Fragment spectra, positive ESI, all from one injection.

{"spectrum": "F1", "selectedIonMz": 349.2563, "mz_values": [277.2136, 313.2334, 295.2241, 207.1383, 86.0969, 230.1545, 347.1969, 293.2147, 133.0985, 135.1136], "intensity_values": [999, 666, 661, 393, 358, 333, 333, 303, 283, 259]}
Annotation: Losses from the precursor: 3 H2O to 295.2241. Low-mass fragments fit 86.0969 C5H12N+. Often a marker: 86.0969 (leucine or isoleucine immonium); isomers are possible. RT 3.7 min.

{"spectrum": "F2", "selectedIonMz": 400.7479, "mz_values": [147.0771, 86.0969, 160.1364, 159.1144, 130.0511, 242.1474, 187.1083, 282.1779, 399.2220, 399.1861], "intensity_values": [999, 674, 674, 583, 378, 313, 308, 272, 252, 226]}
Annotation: Low-mass fragments fit 86.0969 C5H12N+. Often a marker: 86.0969 (leucine or isoleucine immonium); isomers are possible. RT 3.8 min.

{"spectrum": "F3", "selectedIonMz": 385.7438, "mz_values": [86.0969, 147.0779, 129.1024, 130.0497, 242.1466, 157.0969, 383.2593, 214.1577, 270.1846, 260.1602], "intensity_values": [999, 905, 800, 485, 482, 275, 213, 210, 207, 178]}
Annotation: Low-mass fragments fit 130.0497 C5H8NO3+, 129.1024 C6H13N2O+, 86.0969 C5H12N+. Often a marker: 86.0969 (leucine or isoleucine immonium); isomers are possible. RT 3.8 min.

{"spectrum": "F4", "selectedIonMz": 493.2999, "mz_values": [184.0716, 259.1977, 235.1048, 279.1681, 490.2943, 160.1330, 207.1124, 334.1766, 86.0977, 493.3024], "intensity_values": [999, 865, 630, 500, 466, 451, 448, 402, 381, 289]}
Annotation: Low-mass fragments fit 160.1330 C8H18NO2+. RT 4.0 min.

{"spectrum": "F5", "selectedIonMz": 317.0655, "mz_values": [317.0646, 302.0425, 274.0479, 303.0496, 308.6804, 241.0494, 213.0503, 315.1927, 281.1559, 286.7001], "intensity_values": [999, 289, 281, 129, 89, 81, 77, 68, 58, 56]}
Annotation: Peaks explained: 303.0496 C15H11O7+, 241.0494 C14H9O4+. Composition C16H13O7+; not identified further. RT 4.1 min.

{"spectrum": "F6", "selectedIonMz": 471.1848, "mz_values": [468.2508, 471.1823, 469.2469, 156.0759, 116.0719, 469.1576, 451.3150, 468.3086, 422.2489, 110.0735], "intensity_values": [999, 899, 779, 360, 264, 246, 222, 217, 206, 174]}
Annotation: Low-mass fragments fit 156.0759 C6H10N3O2+. RT 4.2 min.

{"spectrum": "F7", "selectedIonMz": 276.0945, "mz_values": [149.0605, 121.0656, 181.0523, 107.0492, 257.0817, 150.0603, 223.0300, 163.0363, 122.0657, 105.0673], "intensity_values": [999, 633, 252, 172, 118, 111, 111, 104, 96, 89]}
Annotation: Ion formula probably C15H15O5+. The selected precursor is its M+1 isotope peak. RT 4.4 min.

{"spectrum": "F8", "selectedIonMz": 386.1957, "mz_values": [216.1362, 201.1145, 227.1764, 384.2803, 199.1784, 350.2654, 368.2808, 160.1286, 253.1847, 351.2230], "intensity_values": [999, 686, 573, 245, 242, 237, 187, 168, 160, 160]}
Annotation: Ion formula probably C22H28NO5+. RT 4.5 min.

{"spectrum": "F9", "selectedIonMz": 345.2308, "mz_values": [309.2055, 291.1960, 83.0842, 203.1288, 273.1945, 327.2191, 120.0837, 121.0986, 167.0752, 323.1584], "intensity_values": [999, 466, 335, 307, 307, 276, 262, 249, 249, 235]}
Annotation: Losses from the precursor: H2O to 327.2191. RT 4.5 min.

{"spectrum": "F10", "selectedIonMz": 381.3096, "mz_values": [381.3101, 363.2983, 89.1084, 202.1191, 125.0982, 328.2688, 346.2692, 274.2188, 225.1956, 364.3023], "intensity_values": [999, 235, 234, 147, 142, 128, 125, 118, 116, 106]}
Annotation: Losses from the precursor: H2O to 363.2983. Ion formula probably C22H41N2O3+. A better scan would help confirm this. RT 4.5 min.

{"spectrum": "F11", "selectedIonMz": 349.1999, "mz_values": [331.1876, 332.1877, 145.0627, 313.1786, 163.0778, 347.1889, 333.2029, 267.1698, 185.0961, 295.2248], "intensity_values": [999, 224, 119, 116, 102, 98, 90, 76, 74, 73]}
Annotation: Losses from the precursor: 2 H2O to 313.1786. Peaks explained: 313.1786 C20H25O3+, 185.0961 C13H13O+. Composition C20H29O5+; not identified further. RT 4.6 min.

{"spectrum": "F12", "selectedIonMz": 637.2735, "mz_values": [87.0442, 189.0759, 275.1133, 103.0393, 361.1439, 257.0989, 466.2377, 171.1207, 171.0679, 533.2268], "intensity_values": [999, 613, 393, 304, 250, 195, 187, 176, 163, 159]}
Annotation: Low-mass fragments fit 103.0393 C4H7O3+, 87.0442 C4H7O2+. RT 4.6 min.

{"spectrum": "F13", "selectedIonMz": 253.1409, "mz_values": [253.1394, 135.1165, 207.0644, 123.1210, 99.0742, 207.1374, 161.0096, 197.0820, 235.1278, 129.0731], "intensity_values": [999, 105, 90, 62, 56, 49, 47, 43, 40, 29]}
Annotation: Composition C12H22NaO4+; not identified further. This ion alone may not settle the call. RT 4.9 min.

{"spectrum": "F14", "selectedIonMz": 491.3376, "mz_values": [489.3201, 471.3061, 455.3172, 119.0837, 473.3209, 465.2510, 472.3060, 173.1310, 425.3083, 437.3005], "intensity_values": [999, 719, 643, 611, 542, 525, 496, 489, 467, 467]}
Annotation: Losses from the precursor: 2 H2O to 455.3172. RT 5.2 min.

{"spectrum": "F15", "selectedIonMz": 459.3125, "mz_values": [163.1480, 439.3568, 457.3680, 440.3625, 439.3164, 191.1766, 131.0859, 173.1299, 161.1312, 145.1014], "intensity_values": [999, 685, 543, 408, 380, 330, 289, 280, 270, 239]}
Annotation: Low-mass fragments fit 163.1480 C12H19+, 145.1014 C11H13+, 131.0859 C10H11+. RT 6.1 min.

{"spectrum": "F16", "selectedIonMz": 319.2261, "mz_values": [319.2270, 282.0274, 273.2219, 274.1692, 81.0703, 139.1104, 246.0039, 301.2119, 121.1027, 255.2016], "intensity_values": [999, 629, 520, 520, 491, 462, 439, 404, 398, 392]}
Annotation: Losses from the precursor: CH2O2 to 273.2219. Composition C20H31O3+; not identified further. Some main peaks are unassigned, so the spectrum may be mixed. RT 6.5 min.

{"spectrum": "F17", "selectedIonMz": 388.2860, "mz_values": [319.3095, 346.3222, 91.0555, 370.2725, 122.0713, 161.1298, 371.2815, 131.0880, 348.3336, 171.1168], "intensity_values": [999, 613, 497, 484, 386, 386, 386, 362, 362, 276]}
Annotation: Low-mass fragments fit 171.1168 C13H15+. RT 6.6 min.

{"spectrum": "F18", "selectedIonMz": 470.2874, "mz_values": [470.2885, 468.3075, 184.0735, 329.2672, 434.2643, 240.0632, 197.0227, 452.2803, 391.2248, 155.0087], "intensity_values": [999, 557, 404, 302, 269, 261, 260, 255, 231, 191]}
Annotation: Losses from the precursor: C2H8NO4P to 329.2672. Ion formula probably C21H45NO8P+. This ion alone may not settle the call. (p = 0.73). RT 6.7 min.

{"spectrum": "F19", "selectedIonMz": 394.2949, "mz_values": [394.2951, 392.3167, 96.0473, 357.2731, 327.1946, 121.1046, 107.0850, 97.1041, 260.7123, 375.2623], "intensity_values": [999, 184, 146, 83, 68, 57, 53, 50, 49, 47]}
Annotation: Ion formula probably C23H40NO4+. A better scan would help confirm this. RT 6.8 min.

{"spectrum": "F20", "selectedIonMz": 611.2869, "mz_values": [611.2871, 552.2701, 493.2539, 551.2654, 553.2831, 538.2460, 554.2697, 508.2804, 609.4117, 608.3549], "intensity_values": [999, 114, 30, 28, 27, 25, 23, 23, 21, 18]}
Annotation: Losses from the precursor: C2H4O2 to 551.2654. RT 7.1 min.

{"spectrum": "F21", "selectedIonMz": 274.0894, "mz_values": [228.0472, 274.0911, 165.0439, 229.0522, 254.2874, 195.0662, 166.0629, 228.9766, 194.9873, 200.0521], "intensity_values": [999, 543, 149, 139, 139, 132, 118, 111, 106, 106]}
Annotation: Losses from the precursor: C2H6O to 228.0472. Ranked ion formulas (unconfirmed): C15H16NO2S+ (score 0.16, explains 27%). RT 7.1 min.

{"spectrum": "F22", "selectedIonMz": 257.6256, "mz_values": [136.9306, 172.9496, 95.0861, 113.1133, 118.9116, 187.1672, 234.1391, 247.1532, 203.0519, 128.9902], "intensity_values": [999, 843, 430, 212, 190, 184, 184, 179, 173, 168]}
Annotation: Unassigned. RT 7.1 min.

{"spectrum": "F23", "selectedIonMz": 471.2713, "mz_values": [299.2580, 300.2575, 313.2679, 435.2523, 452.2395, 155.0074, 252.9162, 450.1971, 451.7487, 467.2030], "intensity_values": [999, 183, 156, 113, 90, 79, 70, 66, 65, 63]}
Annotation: Likely the lipid LPG 15:0 (C21H43O9P, [M+H]+). (p = 0.75). RT 7.5 min.

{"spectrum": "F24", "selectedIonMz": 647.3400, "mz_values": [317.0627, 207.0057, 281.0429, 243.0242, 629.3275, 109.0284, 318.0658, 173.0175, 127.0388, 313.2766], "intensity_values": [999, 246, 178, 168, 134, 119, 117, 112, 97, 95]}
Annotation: Losses from the precursor: H2O to 629.3275. Low-mass fragments fit 127.0388 C6H7O3+, 109.0284 C6H5O2+. Ranked ion formulas (unconfirmed): C34H48N4NaO7+ (score 0.16, explains 92%). RT 7.6 min.

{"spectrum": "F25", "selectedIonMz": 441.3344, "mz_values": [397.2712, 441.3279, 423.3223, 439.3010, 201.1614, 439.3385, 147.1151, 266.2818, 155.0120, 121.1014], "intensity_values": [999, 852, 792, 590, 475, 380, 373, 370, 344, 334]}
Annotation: Low-mass fragments fit 121.1014 C9H13+. RT 7.7 min.

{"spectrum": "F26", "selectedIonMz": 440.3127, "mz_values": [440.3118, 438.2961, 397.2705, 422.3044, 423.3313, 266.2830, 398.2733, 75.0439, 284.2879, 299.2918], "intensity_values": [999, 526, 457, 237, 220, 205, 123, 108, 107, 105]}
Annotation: Low-mass fragments fit 75.0439 C3H7O2+. RT 7.7 min.

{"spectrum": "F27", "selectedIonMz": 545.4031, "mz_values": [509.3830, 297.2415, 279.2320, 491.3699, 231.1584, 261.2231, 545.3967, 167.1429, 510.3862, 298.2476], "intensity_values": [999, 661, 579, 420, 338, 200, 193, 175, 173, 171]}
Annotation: Losses from the precursor: 2 H2O to 509.3830, 3 H2O to 491.3699. Assigned ions: 509.3830 C30H53O6+, 491.3699 C30H51O5+, 297.2415 C18H33O3+, 279.2320 C18H31O2+. Ion formula probably C30H57O8+. (p = 0.79). RT 7.9 min.
Structure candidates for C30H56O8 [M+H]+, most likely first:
Cryptocaryol C, CCCCCCCCCCCCCCCC(O)CC(O)CC(O)CC(O)CC(O)CC1OC(=O)C=CC1O: 0.19
not listed: 0.81

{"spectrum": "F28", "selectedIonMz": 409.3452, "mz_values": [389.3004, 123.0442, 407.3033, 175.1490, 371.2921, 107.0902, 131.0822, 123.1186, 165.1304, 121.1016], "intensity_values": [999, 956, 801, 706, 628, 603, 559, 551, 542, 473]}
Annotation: Ion formula probably C29H45O+. A better scan would help confirm this. Some main peaks are unassigned, so the spectrum may be mixed. RT 8.0 min.

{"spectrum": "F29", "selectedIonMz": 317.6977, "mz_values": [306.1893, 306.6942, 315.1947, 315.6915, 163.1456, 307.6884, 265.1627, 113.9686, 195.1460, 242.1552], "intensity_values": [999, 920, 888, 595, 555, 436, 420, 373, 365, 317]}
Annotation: Unknown. RT 8.0 min.

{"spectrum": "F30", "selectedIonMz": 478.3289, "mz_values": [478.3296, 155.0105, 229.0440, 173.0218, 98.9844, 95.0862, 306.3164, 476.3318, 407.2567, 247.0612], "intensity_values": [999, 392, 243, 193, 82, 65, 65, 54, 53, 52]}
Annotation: Assigned ions: 306.3164 C21H40N+, 155.0105 C3H8O5P+, 98.9844 H4O4P+, 95.0862 C7H11+. Ion formula probably C24H49NO6P+. (p = 0.61). RT 8.1 min.

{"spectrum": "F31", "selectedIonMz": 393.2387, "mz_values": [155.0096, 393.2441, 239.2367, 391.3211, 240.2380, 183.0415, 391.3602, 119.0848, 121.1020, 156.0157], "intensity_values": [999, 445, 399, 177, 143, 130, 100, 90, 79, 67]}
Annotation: Assigned ions: 239.2367 C16H31O+, 183.0415 C5H12O5P+, 155.0096 C3H8O5P+, 119.0848 C9H11+. Ion formula probably C19H38O6P+. (p = 0.50). RT 8.3 min.
Structure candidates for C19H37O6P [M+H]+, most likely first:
CPA(16:0/0:0), CCCCCCCCCCCCCCCC(=O)OCC1COP(=O)(O)O1: 0.30
not listed: 0.70

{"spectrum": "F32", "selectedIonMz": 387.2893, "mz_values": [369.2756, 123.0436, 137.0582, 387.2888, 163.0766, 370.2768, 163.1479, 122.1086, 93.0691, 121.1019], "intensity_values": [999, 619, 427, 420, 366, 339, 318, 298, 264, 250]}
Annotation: Fragments: 163.1479 C12H19+, 123.0436 C7H7O2+, 121.1019 C9H13+, 93.0691 C7H9+. Ion formula probably C25H39O3+. RT 8.3 min.

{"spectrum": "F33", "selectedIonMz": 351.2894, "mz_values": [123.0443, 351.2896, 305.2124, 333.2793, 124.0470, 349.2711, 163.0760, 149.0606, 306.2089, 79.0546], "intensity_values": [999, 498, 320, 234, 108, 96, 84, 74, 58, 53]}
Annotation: Losses from the precursor: H2O to 333.2793. Peaks explained: 333.2793 C22H37O2+, 163.0760 C10H11O2+, 123.0443 C7H7O2+, 79.0546 C6H7+. C22H39O3+; most likely C22H38O3 as [M+H]+. No structure assigned. (p = 0.82). RT 8.4 min.

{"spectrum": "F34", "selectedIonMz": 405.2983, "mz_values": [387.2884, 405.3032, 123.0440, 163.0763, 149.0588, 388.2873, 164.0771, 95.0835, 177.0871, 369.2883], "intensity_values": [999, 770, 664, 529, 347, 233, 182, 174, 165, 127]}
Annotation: Losses from the precursor: H2O to 387.2884. Low-mass fragments fit 123.0440 C7H7O2+. RT 8.8 min.

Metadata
Sample origin: Mus musculus
Acquired on: maXis
Preparation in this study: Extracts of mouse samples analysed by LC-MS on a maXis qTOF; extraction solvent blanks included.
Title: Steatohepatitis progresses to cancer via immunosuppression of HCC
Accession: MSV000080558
